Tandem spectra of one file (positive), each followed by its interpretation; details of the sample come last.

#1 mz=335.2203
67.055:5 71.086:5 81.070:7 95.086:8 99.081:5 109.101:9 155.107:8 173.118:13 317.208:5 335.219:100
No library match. Candidate ion formulas, none certain: C20H31O4+, score 0.87; C18H32NaO4+, score 0.10. If C20H31O4+: assigned ions: 173.118 C9H17O3+, 155.107 C9H15O2+, 109.101 C8H13+, 99.081 C6H11O+, 95.086 C7H11+, 81.070 C6H9+, 71.086 C5H11+, 67.055 C5H7+. Elutes at 209 s.

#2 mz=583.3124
81.070:34[C6H9+] 95.086:32[C7H11+] 107.086:23[C8H11+] 109.101:22[C8H13+] 125.096:28[C8H13O+] 126.022:23 165.091:74[C10H13O2+] 299.139:31 395.204:28[C19H32NaO7+] 583.308:100[precursor]
Best ion formula, uncertain: C28H48NaO11+. Elutes at 210 s.

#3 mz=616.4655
57.034:7[C3H5O+] 59.050:100[C3H7O+] 60.053:3 115.075:5[C6H11O2+] 117.091:37[C6H13O2+] 118.094:2 175.133:13[C9H19O3+] 233.175:4[C12H25O4+] 447.348:2
Likely PPG (10), CC(O)COC(C)COC(C)COC(C)COC(C)COC(C)COC(C)COC(C)COC(C)COC(C)CO (C30H62O11, [M+NH4]+). Class: Organooxygen compounds. Estimated probability 0.81. Elutes at 210 s.
Ranked candidates for C30H62O11 [M+NH4]+: PPG (10), CC(O)COC(C)COC(C)COC(C)COC(C)COC(C)COC(C)COC(C)COC(C)COC(C)CO: 0.81; CC(O)COC(C)COC(C)COC(C)COC(C)COCC(C)OCC(C)OCC(C)OCC(C)OCC(C)O: 0.06; not listed: 0.13

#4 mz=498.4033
69.070:39[C5H9+] 81.070:22[C6H9+] 83.086:27[C6H11+] 89.060:100[C4H9O2+] 95.086:23[C7H11+] 97.101:32[C7H13+] 111.117:23[C8H15+] 133.086:62[C6H13O3+] 283.175:30[C12H27O7+] 463.363:22[C25H51O7+ (loss of H2O + NH3)]
Tentatively CCCCCCCCCCCOCCOCCOCCOCCOCCOCCOCCO or a related isomer (C25H52O8, [M+NH4]+). Estimated probability 0.52. Elutes at 212 s.
Ranked candidates for C25H52O8 [M+NH4]+: CCCCCCCCCCCC(O)COCCOCCOCCOCCOCCOCCO (in silico): 0.10; CCCCCCCCCCCOCCOCCOCCOCCOCCOCCOCCO: 0.04; not listed: 0.86

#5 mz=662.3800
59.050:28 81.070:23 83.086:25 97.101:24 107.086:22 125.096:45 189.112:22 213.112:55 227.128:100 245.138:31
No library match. No formula scored well. Small ions: 107.086 C8H11+, 97.101 C7H13+, 83.086 C6H11+, 81.070 C6H9+, 59.050 C3H7O+. Elutes at 212 s.

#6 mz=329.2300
71.086:12[C5H11+] 81.070:11[C6H9+] 93.070:15[C7H9+] 95.086:10[C7H11+] 98.984:21 99.080:14[C6H11O+] 105.034:16[C7H5O+] 147.044:18[C9H7O2+] 149.060:100[C9H9O2+] 277.216:18
Best ion formula, uncertain: C18H33O5+. Estimated probability 0.72. Elutes at 212 s.

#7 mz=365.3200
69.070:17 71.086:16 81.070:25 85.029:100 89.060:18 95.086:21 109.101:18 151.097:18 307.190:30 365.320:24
Best ion formula, uncertain: C27H41+. Another ion of the same compound would help confirm this. Elutes at 212 s.

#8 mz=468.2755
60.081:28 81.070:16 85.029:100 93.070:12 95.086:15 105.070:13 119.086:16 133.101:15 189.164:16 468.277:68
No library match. Candidate ion formulas, none certain: C28H38NO5+, score 0.71; C25H42NO5S+, score 0.23. If C28H38NO5+: main product ions: 189.164 C14H21+, 133.101 C10H13+, 119.086 C9H11+, 105.070 C8H9+, 95.086 C7H11+, 93.070 C7H9+, 85.029 C4H5O2+, 81.070 C6H9+, 60.081 C3H10N+. Elutes at 212 s.

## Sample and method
Source: Homo sapiens
MS platform: Q Exactive
Time: day 6
Extract: ethanol-water (9:1)
Material: feces
Method: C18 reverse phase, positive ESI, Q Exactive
Keywords: SEED, untargeted metabolomics, fecal
